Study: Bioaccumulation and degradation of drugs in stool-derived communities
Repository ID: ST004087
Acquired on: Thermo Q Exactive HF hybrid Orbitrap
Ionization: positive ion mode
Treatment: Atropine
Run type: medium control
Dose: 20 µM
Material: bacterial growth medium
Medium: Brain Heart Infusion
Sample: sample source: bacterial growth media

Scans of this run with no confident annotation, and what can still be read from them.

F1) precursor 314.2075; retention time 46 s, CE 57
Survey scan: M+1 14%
55.0548 [0.05][C4H7+]  56.0501 [0.47][C3H6N+]  69.0704 [0.21][C5H9+]  70.0656 [0.06][C4H8N+]  72.0814 [0.17][C4H10N+]  84.0810 [0.04]  86.0969 [0.22][C5H12N+]  91.0543 [0.04]  92.0582 [0.02]  98.0968 [0.26][C6H12N+]  112.1123 [0.28][C7H14N+]  141.1387 [0.05][C8H17N2+]  155.1180 [0.46][C8H15N2O+]  169.1335 [0.19][C9H17N2O+]  197.1286 [0.51][C10H17N2O2+]  201.1235 [1.00][C9H17N2O3+]  215.1386 [0.02]  314.2074 [0.32][C15H28N3O4+ precursor]
Result: Ion C15H28N3O4+, likely [M+H]+ of C15H27N3O4; structure open. Likely class: Carboxylic acids and derivatives. Confidence 0.79.

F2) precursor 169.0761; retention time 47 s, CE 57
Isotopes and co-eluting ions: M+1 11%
70.0656 [0.01]  115.0544 [0.20][C9H7+ loss of C2H2N2]  116.0495 [0.01]  121.0762 [0.01]  133.0761 [0.01]  140.0499 [0.01]  142.0652 [0.02][C10H8N+ loss of HCN]  151.0865 [0.02]  169.0760 [1.00][C11H9N2+ precursor]
Result: Tentatively Norharman, c1ccc2c(c1)[nH]c1cnccc12 or a related isomer (C11H8N2, [M+H]+). Likely class: Indoles and derivatives. Confidence 0.54.
Chance of each structure for C11H8N2 [M+H]+: Norharman, c1ccc2c(c1)[nH]c1cnccc12: 0.38; 5-Carboline, c1ccc2c(c1)[nH]c1ccncc12: 0.04; something else: 0.58

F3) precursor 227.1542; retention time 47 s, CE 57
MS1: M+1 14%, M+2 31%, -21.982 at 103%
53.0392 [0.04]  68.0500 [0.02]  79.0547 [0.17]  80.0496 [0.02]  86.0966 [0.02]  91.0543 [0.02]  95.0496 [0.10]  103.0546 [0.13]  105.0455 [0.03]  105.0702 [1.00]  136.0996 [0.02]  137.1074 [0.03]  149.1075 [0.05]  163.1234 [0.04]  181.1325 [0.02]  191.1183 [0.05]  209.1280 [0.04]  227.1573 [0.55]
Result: Fragments with one fitting formula: 149.1075 C9H13N2+, 105.0702 C8H9+, 103.0546 C8H7+, 79.0547 C6H7+.

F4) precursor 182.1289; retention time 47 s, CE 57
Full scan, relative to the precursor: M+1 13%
55.9458 [0.04]  56.0501 [0.03][C3H6N+]  56.9428 [0.03]  68.0499 [0.03][C4H6N+]  70.0656 [0.05][C4H8N+]  72.9376 [0.03]  81.0703 [0.03][C6H9+]  112.1123 [0.05][C7H14N+ loss of C2H2N2O]  112.9669 [0.03]  113.9638 [0.05]  124.0507 [0.25][C5H6N3O+ loss of C4H10]  126.0663 [0.18][C5H8N3O+ loss of C4H8]  131.9743 [0.03]  136.0762 [0.03][C8H10NO+ loss of CH6N2]  139.0740 [0.36][C6H9N3O+•]  140.0818 [0.09][C6H10N3O+ loss of C3H6]  153.0897 [0.04][C7H11N3O+•]  182.1288 [1.00][C9H16N3O+ precursor]
Result: Ion C9H16N3O+, likely [M+H]+ of C9H15N3O; structure open. Confidence 0.87.

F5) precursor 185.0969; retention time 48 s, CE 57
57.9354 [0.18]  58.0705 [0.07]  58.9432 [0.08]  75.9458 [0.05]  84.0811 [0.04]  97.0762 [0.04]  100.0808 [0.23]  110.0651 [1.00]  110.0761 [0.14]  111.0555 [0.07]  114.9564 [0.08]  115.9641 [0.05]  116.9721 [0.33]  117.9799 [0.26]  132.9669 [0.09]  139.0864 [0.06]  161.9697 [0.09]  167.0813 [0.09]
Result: Losses from the precursor: C2H5NO2 to 110.0651. The spectrum may be mixed.

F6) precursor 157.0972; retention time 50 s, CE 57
61.0111 [0.01]  63.9983 [0.05]  70.0657 [0.66][C4H8N+ loss of C3H5NO2]  79.0217 [0.28]  97.0763 [0.04][C5H9N2+ loss of C2H4O2]  98.0605 [0.03]  111.0922 [0.01]  112.0759 [0.02]  115.0869 [1.00][C5H11N2O+ loss of C2H2O]  139.0864 [0.05][C7H11N2O+ loss of H2O]  140.0707 [0.01]  157.0974 [0.08][C7H13N2O2+ precursor]
Result: Ion C7H13N2O2+, likely [M+H]+ of C7H12N2O2; structure open. Confidence 0.82. The spectrum may be mixed.
Chance of each structure for C7H12N2O2 [M+H]+: CC(=O)NC1CCCNC1=O: 0.33; something else: 0.67

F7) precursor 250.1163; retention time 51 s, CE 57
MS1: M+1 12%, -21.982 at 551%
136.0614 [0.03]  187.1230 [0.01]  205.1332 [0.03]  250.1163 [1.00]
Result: Ion formula C10H17N3NaO3+; adduct and structure open. Another ion of the same compound would help confirm this.

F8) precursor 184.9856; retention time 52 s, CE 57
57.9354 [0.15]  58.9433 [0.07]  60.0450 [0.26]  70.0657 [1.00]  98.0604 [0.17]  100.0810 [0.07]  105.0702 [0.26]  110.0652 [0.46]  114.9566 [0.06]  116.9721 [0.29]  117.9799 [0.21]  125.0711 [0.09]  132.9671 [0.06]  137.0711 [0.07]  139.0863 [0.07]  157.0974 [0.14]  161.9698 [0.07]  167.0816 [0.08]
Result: Reads as inorganic or metal-containing ion. A better scan would help confirm this. Confidence 0.78. The spectrum may be mixed.
